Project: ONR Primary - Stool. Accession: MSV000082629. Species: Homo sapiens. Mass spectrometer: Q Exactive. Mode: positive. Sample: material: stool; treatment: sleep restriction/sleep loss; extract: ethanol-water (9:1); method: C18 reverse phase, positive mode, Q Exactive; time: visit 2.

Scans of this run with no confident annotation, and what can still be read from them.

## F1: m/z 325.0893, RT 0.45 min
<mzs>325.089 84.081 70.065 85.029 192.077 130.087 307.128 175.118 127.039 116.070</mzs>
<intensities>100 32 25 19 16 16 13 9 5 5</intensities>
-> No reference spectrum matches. Formula: undetermined. Low-mass fragments fit 130.087 C6H12NO2+, 127.039 C6H7O3+, 116.070 C5H10NO2+, 85.029 C4H5O2+, 84.081 C5H10N+, 70.065 C4H8N+. Often a marker: 84.081 (lysine or pipecolate immonium), 70.065 (proline immonium); isomers are possible.

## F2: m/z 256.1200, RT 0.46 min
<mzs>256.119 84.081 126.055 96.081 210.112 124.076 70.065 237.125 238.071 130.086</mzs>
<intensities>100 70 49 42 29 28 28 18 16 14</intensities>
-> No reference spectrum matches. Formula: undetermined. Low-mass fragments fit 130.086 C6H12NO2+, 124.076 C7H10NO+, 96.081 C6H10N+, 84.081 C5H10N+, 70.065 C4H8N+. Often a marker: 84.081 (lysine or pipecolate immonium), 70.065 (proline immonium); isomers are possible.

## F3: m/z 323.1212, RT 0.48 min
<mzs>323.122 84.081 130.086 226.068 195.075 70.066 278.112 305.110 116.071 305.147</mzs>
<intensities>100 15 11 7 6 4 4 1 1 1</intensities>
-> Ion formula probably C13H20N2NaO6+. This ion alone may not settle the call. Confidence 0.73.
Peak assignments: 70.066 C4H8N+; 84.081 C5H10N+; 116.071 C5H10NO2+; 130.086 C6H12NO2+; 195.075 C7H12N2NaO3+; 226.068 C8H13NNaO5+ loss of C5H7NO; 305.110 C13H18N2NaO5+ loss of H2O; 323.122 precursor
